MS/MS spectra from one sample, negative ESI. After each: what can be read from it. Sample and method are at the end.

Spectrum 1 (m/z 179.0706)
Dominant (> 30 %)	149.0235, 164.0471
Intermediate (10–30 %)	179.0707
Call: Likely formula C10H12O3 ([M-H]-, ion C10H11O3-). (p = 0.86). RT = 5.4 min Collision energy 30.
Fragment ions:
149.0235 C8H5O3-
164.0471 C9H8O3-•
179.0707 C10H11O3- precursor

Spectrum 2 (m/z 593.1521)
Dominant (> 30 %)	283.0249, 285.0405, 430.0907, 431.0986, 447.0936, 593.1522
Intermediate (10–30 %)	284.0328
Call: Tentatively Kaempferol-3-O-glucoside-7-O-rhamnoside, CC1OC(Oc2cc(O)c3c(=O)c(OC4OC(CO)C(O)C(O)C4O)c(-c4ccc(O)cc4)oc3c2)C(O)C(O)C1O or a related isomer (C27H30O15, [M-H]-). RT = 5.9 min Collision energy 30.

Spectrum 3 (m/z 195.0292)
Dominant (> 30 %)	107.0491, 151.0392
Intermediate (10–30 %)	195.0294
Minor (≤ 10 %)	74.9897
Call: Best ion formula, uncertain: C9H7O5-. (p = 0.58). RT = 5.8 min Collision energy 30.
Fragment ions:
107.0491 C7H7O-
151.0392 C8H7O3-
195.0294 C9H7O5- precursor

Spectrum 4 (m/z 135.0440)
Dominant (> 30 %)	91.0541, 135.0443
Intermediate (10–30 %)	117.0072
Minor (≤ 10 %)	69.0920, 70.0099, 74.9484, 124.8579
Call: Best ion formula, uncertain: C8H7O2-. May be an in-source fragment. (p = 0.82). RT = 5.5 min Collision energy 30.
Fragment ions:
91.0541 C7H7-
135.0443 C8H7O2- precursor

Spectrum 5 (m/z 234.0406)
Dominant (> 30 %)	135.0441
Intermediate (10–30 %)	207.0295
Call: Best ion formula, uncertain: C11H8NO5-. (p = 0.61). RT = 5.5 min Collision energy 30.
Fragment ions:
135.0441 C8H7O2-
207.0295 C10H7O5-

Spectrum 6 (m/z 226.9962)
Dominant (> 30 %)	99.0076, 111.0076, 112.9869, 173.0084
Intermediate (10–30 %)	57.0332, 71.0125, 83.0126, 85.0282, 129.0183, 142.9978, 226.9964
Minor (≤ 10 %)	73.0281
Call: Likely formula C6H9ClO7 ([M-H]-, ion C6H8ClO7-). (p = 0.81). RT = 5.9 min Collision energy 30.
Fragment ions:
57.0332 C3H5O-
71.0125 C3H3O2-
73.0281 C3H5O2-
83.0126 C4H3O2-
85.0282 C4H5O2-
99.0076 C4H3O3-
111.0076 C5H3O3-
112.9869 C4HO4-
129.0183 C5H5O4-
142.9978 C5H3O5-
173.0084 C6H5O6-
226.9964 C6H8ClO7- precursor
Ranked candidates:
O=C1OC(C(O)CO)C2(O)OC12O as [M+Cl]- 0.08
5-[(1S)-1,2-dihydroxyethyl]-4-hydroperoxyoxolane-2,3-dione, O=C1OC(C(O)CO)C(OO)C1=O as [M+Cl]- 0.07
5-[(1S)-1,2-dihydroxyethyl]-3,3-dihydroxyoxolane-2,4-dione, O=C1OC(C(O)CO)C(=O)C1(O)O as [M+Cl]- 0.06
O=C(O)C(O)C(O)C(Cl)C(O)C(=O)O as [M-H]- (in silico) 0.04
not listed 0.75

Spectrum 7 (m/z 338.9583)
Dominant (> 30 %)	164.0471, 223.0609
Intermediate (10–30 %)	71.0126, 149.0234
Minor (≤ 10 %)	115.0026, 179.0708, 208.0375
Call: By mass alone: 115.0026 C4H3O4-, 71.0126 C3H3O2-. No confident formula. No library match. RT = 6.0 min Collision energy 30.

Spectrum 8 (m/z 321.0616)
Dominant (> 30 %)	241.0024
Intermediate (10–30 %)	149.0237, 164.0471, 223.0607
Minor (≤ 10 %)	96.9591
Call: Likely formula C15H14O8 ([M-H]-, ion C15H13O8-). Some main peaks are unassigned, so the spectrum may be mixed. RT = 6.0 min Collision energy 30.

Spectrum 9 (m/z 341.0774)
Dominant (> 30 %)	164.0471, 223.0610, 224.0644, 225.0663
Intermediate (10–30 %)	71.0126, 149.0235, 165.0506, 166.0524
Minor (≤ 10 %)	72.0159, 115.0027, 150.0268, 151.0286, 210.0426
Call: Tentative formulas, best first: C17H13N2O6- (87% of fragment height). Top candidate: [M-H]- of C17H14N2O6. Assuming C17H13N2O6-: assigned ions: 225.0663 C13H9N2O2-, 149.0235 C8H5O3-, 115.0027 C4H3O4-, 71.0126 C3H3O2-. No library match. RT = 6.0 min Collision energy 30.

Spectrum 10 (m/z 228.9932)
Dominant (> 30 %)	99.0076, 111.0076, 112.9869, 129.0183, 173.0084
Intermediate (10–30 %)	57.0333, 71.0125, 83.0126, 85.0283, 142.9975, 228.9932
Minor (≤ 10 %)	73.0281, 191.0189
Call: Likely formula C6H9ClO7 ([M-H]-, ion C6H8ClO7-). What was isolated is the M+2 isotope of that ion. (p = 0.72). RT = 5.4 min Collision energy 30.

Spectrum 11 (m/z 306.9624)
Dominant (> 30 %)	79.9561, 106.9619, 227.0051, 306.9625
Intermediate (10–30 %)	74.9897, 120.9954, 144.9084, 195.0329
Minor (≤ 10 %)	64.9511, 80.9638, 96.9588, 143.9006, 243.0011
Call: Probably not a sample metabolite as such: magnesium adduct ion, MgC10H4N2O6Cl-. (p = 0.56). RT = 5.7 min Collision energy 30.

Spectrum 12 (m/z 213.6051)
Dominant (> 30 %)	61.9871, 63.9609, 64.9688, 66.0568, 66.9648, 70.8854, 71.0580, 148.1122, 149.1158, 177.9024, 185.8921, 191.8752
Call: Likely inorganic or metal-containing ion. (p = 0.65). RT = 5.8 min Collision energy 30.

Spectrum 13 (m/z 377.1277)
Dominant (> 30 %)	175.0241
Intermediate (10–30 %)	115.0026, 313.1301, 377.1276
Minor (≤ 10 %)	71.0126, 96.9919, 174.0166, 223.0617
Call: Tentative formulas, best first: C16H25O8S- (95% of fragment height). Top candidate: [M-H]- of C16H26O8S. Assuming C16H25O8S-: fragment formulas: 223.0617 C8H15O5S-, 175.0241 C6H7O6-, 115.0026 C4H3O4-, 96.9919 C4HO3-, 71.0126 C3H3O2-. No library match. RT = 5.7 min Collision energy 30.

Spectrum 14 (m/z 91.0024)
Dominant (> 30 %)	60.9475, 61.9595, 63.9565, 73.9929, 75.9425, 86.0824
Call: Likely inorganic or metal-containing ion. (p = 0.65). RT = 5.5 min Collision energy 30.

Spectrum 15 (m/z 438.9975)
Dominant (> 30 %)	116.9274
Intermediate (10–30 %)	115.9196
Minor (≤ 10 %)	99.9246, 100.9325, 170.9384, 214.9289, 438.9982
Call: Likely inorganic or metal-containing ion. (p = 0.80). RT = 6.0 min Collision energy 30.

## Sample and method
Organism or sample type: Arabidopsis thaliana
MS platform: Thermo Q Exactive HF hybrid Orbitrap
Material: plant tissue
Method: HILIC amide, negative mode
Project: Arabidopsis Nit1 knockout metabolomics
Accession: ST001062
